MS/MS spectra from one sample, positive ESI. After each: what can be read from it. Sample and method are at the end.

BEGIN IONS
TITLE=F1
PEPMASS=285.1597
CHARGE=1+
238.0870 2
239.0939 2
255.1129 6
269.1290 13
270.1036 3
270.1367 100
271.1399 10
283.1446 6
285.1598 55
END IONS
Unknown. Eluted at 852 s.

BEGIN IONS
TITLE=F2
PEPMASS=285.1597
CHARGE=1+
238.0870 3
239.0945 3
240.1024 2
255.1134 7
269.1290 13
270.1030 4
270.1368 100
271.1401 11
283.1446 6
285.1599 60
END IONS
Tentative formulas, best first: C13H27NaO3P+ (score 0.10, explains 56%). Eluted at 852 s.

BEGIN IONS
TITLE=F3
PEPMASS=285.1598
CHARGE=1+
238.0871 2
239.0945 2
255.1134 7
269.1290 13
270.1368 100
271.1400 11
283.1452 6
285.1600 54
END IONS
Tentative composition C17H21N2O2+. This scan alone may not settle the call. Eluted at 853 s.

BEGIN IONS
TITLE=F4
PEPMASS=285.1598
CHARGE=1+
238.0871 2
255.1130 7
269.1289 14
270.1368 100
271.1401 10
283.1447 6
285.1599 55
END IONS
Unknown. Eluted at 854 s.

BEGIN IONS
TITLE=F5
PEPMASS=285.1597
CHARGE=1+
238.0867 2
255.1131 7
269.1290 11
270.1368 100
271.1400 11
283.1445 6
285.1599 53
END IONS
Tentative composition C17H21N2O2+. This scan alone may not settle the call. Eluted at 854 s.

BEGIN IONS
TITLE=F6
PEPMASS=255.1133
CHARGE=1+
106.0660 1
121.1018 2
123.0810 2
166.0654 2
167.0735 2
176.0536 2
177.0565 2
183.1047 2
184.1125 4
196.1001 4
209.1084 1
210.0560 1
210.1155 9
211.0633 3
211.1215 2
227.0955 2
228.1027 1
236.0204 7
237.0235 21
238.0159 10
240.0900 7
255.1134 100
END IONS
Ion formula C15H15N2O2+; adduct and structure open. This scan alone may not settle the call. Eluted at 855 s.

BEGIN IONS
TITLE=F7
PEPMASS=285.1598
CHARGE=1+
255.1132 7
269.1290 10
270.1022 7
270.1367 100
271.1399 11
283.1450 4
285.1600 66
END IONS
Tentative composition C17H21N2O2+. This scan alone may not settle the call. Eluted at 855 s.

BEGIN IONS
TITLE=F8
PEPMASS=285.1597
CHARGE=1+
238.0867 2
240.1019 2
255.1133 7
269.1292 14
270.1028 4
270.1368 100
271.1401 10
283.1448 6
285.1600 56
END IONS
Tentative composition C17H21N2O2+. This scan alone may not settle the call. Eluted at 856 s.

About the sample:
Source given for the study: environmental samples
Study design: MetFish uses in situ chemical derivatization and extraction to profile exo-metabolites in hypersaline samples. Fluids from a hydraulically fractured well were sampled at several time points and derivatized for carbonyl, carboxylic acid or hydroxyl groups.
Sample: method: hydroxyl derivatization
Title: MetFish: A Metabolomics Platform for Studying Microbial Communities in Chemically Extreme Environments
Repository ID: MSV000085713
